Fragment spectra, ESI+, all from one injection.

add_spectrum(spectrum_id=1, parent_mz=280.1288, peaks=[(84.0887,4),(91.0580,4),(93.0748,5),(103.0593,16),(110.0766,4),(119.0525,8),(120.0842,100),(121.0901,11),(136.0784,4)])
Best ion formula, uncertain: C13H18N3O4+. A better scan would help confirm this. Much of the strong signal is not assigned to this ion. Elutes at 2.1 min.

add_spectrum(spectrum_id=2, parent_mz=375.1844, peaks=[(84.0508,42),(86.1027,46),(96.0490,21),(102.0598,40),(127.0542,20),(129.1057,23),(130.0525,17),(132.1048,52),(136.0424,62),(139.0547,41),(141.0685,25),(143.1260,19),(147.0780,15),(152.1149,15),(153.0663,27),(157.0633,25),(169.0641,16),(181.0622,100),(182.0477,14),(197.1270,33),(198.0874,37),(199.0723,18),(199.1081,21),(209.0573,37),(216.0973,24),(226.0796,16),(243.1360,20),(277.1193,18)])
The ion is C15H27N4O7+. A better scan would help confirm this. Elutes at 2.1 min.

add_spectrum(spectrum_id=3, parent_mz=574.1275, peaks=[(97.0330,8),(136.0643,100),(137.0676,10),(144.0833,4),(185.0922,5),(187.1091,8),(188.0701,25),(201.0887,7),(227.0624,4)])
C19H25N7O12P+; most likely C19H24N7O12P as [M+H]+. No structure assigned. A better scan would help confirm this. Estimated probability 0.76. Elutes at 2.2 min.
Assigned peaks: 187.1091: C8H15N2O3+
Chance of each structure for C19H24N7O12P [M+H]+: Nc1ncnc2c1ncn2C1OC(CO)C(OP(=O)(O)OCC2OC(n3ccc(=O)[nH]c3=O)C(O)C2O)C1O: 0.28; Uridylyladenosine, Nc1ncnc2c1ncn2C1OC(COP(=O)(O)OC2C(CO)OC(n3ccc(=O)[nH]c3=O)C2O)C(O)C1O: 0.06; Nc1ncnc2c1ncn2C1OC(CC2(CO)OC(n3ccc(=O)[nH]c3=O)C(O)C2OP(=O)(O)O)C(O)C1O: 0.05; Nc1ncnc2c1ncn2C1OC(CC2(n3ccc(=O)[nH]c3=O)OC(COP(=O)(O)O)C(O)C2O)C(O)C1O: 0.03; Nc1ncnc2c1ncn2C1OC(COP(=O)(O)OC2C(O)C(CO)OC2n2ccc(O)nc2=O)C(O)C1O: 0.03; not listed: 0.55

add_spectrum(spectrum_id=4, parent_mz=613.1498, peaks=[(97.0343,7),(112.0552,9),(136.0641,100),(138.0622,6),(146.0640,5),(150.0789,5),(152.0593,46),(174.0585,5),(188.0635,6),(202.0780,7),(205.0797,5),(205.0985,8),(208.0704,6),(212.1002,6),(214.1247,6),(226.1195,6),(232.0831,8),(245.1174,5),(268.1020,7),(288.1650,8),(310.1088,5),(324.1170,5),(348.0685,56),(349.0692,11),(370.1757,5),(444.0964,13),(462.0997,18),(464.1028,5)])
Best ion formula, uncertain: C20H26N10O11P+. A better scan would help confirm this. Estimated probability 0.70. Elutes at 2.3 min.
Assigned peaks: 226.1195: C10H16N3O3+; 205.0985: C11H13N2O2+
Chance of each structure for C20H25N10O11P [M+H]+: Nc1nc2c(ncn2C2OC(COP(=O)(O)OC3C(CO)OC(n4cnc5c(N)ncnc54)C3O)C(O)C2O)c(=O)[nH]1: 0.13; Nc1nc2c(ncn2C2OC(CO)C(OP(=O)(O)OCC3OC(n4cnc5c(N)ncnc54)C(O)C3O)C2O)c(=O)[nH]1: 0.10; Nc1nc2c(ncn2C2OC(CO)C(O)C2OP(=O)(O)OCC2OC(n3cnc4c(N)ncnc43)C(O)C2O)c(=O)[nH]1: 0.09; not listed: 0.68

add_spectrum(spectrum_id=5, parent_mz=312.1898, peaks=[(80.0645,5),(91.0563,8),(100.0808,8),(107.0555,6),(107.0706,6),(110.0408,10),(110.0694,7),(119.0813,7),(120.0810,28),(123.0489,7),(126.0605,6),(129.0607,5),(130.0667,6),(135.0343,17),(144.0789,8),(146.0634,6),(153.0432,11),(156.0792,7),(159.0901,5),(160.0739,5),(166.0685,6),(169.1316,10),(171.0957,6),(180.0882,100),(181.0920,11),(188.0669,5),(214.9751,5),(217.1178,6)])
Best ion formula, uncertain: C15H26N3O4+. This spectrum alone may not be enough to confirm it. Elutes at 2.3 min.

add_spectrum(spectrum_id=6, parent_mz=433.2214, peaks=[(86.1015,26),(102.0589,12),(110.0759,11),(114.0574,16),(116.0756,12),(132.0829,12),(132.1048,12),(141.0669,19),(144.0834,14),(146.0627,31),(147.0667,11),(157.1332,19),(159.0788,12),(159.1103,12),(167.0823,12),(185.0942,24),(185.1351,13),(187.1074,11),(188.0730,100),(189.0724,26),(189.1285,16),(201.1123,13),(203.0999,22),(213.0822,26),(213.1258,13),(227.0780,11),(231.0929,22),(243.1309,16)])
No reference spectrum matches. No formula scored well. By mass alone: 167.0823 C8H11N2O2+. Elutes at 2.3 min.

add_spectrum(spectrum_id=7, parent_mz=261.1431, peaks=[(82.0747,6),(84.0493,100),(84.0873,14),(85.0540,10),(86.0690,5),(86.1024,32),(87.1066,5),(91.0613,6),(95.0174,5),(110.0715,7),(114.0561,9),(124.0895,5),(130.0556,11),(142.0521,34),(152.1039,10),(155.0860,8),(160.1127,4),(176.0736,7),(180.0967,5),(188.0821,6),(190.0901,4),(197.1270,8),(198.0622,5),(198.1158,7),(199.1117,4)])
Best ion formula, uncertain: C11H21N2O5+. Much of the strong signal is not assigned to this ion. Elutes at 2.3 min.

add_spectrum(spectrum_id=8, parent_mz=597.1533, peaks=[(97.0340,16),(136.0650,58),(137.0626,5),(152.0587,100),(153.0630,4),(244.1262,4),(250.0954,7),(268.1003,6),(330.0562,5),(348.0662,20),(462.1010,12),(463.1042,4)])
Tentatively Nc1nc2c(ncn2C2OC(CO)C(O)C2P(=O)(O)OCC2OC(n3cnc4c(N)ncnc43)C(O)C2O)c(=O)[nH]1 or a related isomer (C20H25N10O10P, [M+H]+). Class: Purine nucleotides. Estimated probability 0.50. Elutes at 2.3 min.
Chance of each structure for C20H25N10O10P [M+H]+: Nc1ncnc2c1ncn2C1OC(COP(=O)(O)OC2C(CO)OC(n3cnc4c(N)ncnc43)C2O)C(O)C1O: 0.20; Nc1ncnc2c1ncn2C1OC(COP(=O)(O)OCC2OC(n3cnc4c(N)ncnc43)C(O)C2O)C(O)C1O: 0.11; Nc1ncnc2c1ncn2C1OC(COP(=O)(O)OC2C(O)C(CO)OC2n2cnc3c(N)ncnc32)C(O)C1O: 0.07; Nc1ncc2ncn(C3OC(COP(=O)(O)C4C(O)C(CO)OC4n4cnc5c(=O)[nH]c(N)nc54)C(O)C3O)c2n1: 0.05; Nc1nc2c(ncn2C2OC(CO)C(O)C2P(=O)(O)OCC2OC(n3cnc4c(N)ncnc43)C(O)C2O)c(=O)[nH]1: 0.04; not listed: 0.53

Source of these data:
Organism or sample type: Mus musculus
Acquired on: maXis 4G
Sample metadata: extract: methanol-water (7:3); material: ileum; treatment: taurocholic acid gavage
Study: Bile acids gavage experiment
Keywords: bile acids, mice
